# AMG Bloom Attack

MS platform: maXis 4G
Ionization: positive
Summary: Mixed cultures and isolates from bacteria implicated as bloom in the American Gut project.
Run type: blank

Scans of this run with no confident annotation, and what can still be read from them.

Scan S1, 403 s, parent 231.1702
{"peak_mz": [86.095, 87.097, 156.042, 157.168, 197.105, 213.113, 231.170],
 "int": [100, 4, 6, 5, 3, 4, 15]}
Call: Ion C11H23N2O3+, likely [M+H]+ of C11H22N2O3; structure open. Class: Carboxylic acids and derivatives. Estimated probability 0.82.
Annotated peaks: 86.095 C5H12N+ loss of C6H11NO3 | 157.168 C9H21N2+ loss of C2H2O3 | 231.170 C11H23N2O3+ precursor

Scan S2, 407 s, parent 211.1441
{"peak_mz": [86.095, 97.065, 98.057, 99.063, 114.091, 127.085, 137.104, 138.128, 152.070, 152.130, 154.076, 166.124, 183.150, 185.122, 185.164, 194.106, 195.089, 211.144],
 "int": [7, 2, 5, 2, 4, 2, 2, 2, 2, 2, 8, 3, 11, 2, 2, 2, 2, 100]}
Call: Composition C11H19N2O2+; not identified further.

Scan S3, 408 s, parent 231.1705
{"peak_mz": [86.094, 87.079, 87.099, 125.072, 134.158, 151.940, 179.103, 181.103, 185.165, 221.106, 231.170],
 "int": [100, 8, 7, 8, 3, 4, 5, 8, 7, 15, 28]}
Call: Composition C11H23N2O3+; not identified further. This scan alone may not settle the call. Some main peaks are unassigned, so the spectrum may be mixed.

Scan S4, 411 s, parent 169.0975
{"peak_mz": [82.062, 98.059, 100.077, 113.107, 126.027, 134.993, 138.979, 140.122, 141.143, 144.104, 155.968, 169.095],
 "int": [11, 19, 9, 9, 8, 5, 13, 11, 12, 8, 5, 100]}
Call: Best ion formula, uncertain: C8H13N2O2+.

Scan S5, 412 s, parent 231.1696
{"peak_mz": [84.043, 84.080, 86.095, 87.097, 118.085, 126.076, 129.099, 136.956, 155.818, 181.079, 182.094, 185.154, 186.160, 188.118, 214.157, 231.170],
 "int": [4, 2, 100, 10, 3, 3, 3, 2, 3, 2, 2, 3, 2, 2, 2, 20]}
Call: [M+H]+ of C11H22N2O3; probably ValylIsoleucine, CCC(C)C(NC(=O)C(N)C(C)C)C(=O)O or a near isomer. Class: Carboxylic acids and derivatives. This scan alone may not settle the call. Estimated probability 0.72.
Annotated peaks: 86.095 C5H12N+ loss of C6H11NO3 | 231.170 C11H23N2O3+ precursor

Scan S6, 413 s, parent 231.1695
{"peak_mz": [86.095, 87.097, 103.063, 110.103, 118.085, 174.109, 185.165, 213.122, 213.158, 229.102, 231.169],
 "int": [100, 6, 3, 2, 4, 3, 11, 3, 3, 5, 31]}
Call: [M+H]+ of C11H22N2O3; a weak lead is H-Ile-Val-OH, CCC(C)C(N)C(=O)NC(C(=O)O)C(C)C or something close to it. Class: Carboxylic acids and derivatives. Estimated probability 0.56.
Annotated peaks: 86.095 C5H12N+ loss of C6H11NO3 | 118.085 C5H12NO2+ loss of C6H11NO | 185.165 C10H21N2O+ loss of CH2O2 | 231.169 C11H23N2O3+ precursor
Possible structures for C11H22N2O3 [M+H]+ (probability): H-Ile-Val-OH, CCC(C)C(N)C(=O)NC(C(=O)O)C(C)C 0.25 | Leucylvaline, CC(C)CC(N)C(=O)NC(C(=O)O)C(C)C 0.06 | not listed 0.69

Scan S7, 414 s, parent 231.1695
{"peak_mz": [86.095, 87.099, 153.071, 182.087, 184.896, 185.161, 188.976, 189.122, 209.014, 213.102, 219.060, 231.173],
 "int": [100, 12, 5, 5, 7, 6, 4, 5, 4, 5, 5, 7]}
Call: [M+H]+ of C11H22N2O3; probably ValylIsoleucine, CCC(C)C(NC(=O)C(N)C(C)C)C(=O)O or a near isomer. Class: Carboxylic acids and derivatives. This scan alone may not settle the call. Estimated probability 0.72.
Annotated peaks: 86.095 C5H12N+ loss of C6H11NO3 | 189.122 C8H17N2O3+ loss of C3H6

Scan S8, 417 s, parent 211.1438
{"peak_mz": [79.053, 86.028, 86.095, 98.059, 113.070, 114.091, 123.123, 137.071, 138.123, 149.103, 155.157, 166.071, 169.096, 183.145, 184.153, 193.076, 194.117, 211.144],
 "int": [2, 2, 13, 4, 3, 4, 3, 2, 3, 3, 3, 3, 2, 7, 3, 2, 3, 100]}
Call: Ion C11H19N2O2+, likely [M+H]+ of C11H18N2O2; structure open. Class: Carboxylic acids and derivatives. Estimated probability 0.87.
Annotated peaks: 79.053 C6H7+ loss of C5H12N2O2 | 86.095 C5H12N+ loss of C6H7NO2 | 98.059 C5H8NO+ loss of C6H11NO | 113.070 C5H9N2O+ loss of C6H10O | 114.091 C6H12NO+ loss of C5H7NO | 137.071 C7H9N2O+ loss of C4H10O | 169.096 C8H13N2O2+ loss of C3H6 | 194.117 C11H16NO2+ loss of NH3 | 211.144 C11H19N2O2+ precursor
Possible structures for C11H18N2O2 [M+H]+ (probability): Cyclo(proline-leucine), CC(C)CC1NC(=O)C2CCCN2C1=O 0.43 | CCCCC1NC(=O)C2CCCN2C1=O 0.09 | not listed 0.48

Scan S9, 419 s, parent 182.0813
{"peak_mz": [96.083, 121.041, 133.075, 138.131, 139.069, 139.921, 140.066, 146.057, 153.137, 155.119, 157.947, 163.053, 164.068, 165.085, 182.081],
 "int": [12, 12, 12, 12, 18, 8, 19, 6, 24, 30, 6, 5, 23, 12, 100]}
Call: Best ion formula, uncertain: C9H12NO3+.

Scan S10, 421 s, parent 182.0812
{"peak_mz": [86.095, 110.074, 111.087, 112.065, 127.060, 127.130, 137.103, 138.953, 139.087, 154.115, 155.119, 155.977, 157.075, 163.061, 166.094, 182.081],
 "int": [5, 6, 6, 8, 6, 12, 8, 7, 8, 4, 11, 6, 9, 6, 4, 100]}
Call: Best ion formula, uncertain: C9H12NO3+. This scan alone may not settle the call.

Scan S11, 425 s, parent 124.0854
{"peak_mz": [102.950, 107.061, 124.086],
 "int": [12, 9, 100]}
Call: Ion C6H10N3+, likely [M+H]+ of C6H9N3; structure open.

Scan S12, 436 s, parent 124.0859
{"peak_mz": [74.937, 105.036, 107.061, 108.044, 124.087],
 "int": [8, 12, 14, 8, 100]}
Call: Composition C6H10N3+; not identified further. This scan alone may not settle the call.

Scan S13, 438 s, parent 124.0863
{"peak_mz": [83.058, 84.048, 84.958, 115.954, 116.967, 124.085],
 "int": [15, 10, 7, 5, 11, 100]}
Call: Best ion formula, uncertain: C6H10N3+.

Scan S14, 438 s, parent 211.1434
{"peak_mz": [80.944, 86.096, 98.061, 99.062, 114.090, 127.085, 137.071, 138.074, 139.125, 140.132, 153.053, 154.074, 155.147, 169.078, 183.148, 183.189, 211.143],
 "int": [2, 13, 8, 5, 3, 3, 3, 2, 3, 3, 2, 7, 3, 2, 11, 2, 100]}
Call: [M+H]+ of C11H18N2O2; a weak lead is Cyclo(proline-leucine), CC(C)CC1NC(=O)C2CCCN2C1=O or something close to it.

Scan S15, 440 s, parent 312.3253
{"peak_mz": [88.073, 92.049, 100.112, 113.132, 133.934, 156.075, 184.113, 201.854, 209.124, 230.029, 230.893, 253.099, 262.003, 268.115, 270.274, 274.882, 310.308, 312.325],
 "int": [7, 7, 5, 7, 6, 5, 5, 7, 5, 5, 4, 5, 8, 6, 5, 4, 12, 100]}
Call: Best ion formula, uncertain: C20H42NO+. This scan alone may not settle the call.

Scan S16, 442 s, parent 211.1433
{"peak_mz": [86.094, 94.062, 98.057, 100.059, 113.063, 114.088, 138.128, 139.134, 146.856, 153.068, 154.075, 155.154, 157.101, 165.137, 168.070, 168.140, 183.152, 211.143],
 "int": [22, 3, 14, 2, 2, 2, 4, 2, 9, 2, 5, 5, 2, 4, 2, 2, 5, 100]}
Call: Composition C11H19N2O2+; not identified further.

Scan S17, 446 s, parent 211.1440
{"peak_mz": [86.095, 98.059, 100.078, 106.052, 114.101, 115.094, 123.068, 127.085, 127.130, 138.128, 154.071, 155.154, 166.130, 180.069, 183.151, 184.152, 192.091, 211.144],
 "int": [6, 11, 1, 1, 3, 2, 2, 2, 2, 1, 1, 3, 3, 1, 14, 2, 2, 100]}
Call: Ion C11H19N2O2+, likely [M+H]+ of C11H18N2O2; structure open.

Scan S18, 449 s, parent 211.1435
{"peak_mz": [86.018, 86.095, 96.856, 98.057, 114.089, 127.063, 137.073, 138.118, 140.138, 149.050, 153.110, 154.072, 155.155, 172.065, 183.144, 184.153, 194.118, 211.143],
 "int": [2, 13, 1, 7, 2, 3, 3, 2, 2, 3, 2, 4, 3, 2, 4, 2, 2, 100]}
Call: [M+H]+ of C11H18N2O2; a weak lead is Cyclo(proline-leucine), CC(C)CC1NC(=O)C2CCCN2C1=O or something close to it.

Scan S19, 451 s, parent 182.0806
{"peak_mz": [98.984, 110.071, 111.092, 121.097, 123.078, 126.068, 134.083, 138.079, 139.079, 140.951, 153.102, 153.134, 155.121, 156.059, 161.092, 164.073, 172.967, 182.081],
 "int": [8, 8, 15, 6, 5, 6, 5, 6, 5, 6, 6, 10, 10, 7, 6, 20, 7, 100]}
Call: Best ion formula, uncertain: C9H12NO3+.

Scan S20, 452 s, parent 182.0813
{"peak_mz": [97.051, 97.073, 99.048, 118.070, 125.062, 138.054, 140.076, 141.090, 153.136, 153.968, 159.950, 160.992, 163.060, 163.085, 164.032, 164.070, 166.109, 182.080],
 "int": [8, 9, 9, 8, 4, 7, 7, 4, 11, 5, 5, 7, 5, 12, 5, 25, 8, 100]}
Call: Ion C9H12NO3+, likely [M+H]+ of C9H11NO3; structure open.

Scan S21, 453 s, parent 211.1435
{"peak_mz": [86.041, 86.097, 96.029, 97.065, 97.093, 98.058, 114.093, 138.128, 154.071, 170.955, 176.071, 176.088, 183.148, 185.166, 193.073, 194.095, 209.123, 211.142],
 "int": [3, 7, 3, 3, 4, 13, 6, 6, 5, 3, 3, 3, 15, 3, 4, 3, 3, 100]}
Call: [M+H]+ of C11H18N2O2; a weak lead is Cyclo(proline-leucine), CC(C)CC1NC(=O)C2CCCN2C1=O or something close to it.

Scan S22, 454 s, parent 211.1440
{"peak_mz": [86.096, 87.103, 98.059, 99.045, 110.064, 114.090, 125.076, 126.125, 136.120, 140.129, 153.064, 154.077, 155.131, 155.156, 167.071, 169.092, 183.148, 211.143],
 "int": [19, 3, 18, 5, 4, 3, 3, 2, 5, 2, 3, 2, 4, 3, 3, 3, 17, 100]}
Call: [M+H]+ of C11H18N2O2; a weak lead is Cyclo(proline-leucine), CC(C)CC1NC(=O)C2CCCN2C1=O or something close to it. Class: Carboxylic acids and derivatives. Estimated probability 0.65.
Annotated peaks: 86.096 C5H12N+ loss of C6H7NO2 | 98.059 C5H8NO+ loss of C6H11NO | 99.045 C5H7O2+ loss of C6H12N2 | 114.090 C6H12NO+ loss of C5H7NO | 183.148 C10H19N2O+ loss of CO | 211.143 C11H19N2O2+ precursor
Possible structures for C11H18N2O2 [M+H]+ (probability): Cyclo(proline-leucine), CC(C)CC1NC(=O)C2CCCN2C1=O 0.43 | CCCCC1NC(=O)C2CCCN2C1=O 0.07 | not listed 0.50

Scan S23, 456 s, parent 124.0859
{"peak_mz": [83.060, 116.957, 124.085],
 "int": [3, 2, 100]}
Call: Best ion formula, uncertain: C6H10N3+. This scan alone may not settle the call. Estimated probability 0.89.
Annotated peaks: 83.060 C4H7N2+ loss of C2H3N | 124.085 C6H10N3+ precursor

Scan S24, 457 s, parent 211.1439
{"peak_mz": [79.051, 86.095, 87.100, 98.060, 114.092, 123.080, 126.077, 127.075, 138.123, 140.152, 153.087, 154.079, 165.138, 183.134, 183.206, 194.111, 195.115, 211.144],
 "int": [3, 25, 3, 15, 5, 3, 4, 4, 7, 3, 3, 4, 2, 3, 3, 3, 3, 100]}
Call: Ion C11H19N2O2+, likely [M+H]+ of C11H18N2O2; structure open. Class: Carboxylic acids and derivatives. Estimated probability 0.87.
Annotated peaks: 86.095 C5H12N+ loss of C6H7NO2 | 98.060 C5H8NO+ loss of C6H11NO | 123.080 C8H11O+ loss of C3H8N2O | 127.075 C7H11O2+ loss of C4H8N2 | 165.138 C10H17N2+ loss of CH2O2 | 211.144 C11H19N2O2+ precursor
Possible structures for C11H18N2O2 [M+H]+ (probability): Cyclo(proline-leucine), CC(C)CC1NC(=O)C2CCCN2C1=O 0.16 | CCCCC1NC(=O)C2CCCN2C1=O 0.05 | not listed 0.79

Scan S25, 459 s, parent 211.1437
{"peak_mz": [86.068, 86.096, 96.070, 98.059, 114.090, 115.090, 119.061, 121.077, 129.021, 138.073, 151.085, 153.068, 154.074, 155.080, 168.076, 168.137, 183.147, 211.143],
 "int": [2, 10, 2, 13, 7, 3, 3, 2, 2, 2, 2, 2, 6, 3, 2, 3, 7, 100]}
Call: [M+H]+ of C11H18N2O2; a weak lead is Cyclo(proline-leucine), CC(C)CC1NC(=O)C2CCCN2C1=O or something close to it. Class: Carboxylic acids and derivatives. Estimated probability 0.65.
Annotated peaks: 86.096 C5H12N+ loss of C6H7NO2 | 98.059 C5H8NO+ loss of C6H11NO | 114.090 C6H12NO+ loss of C5H7NO | 151.085 C8H11N2O+ loss of C3H8O | 154.074 C7H10N2O2+• | 155.080 C7H11N2O2+ loss of C4H8 | 168.137 C10H18NO+ loss of HNCO | 183.147 C10H19N2O+ loss of CO | 211.143 C11H19N2O2+ precursor
Possible structures for C11H18N2O2 [M+H]+ (probability): Cyclo(proline-leucine), CC(C)CC1NC(=O)C2CCCN2C1=O 0.43 | CCCCC1NC(=O)C2CCCN2C1=O 0.11 | not listed 0.46
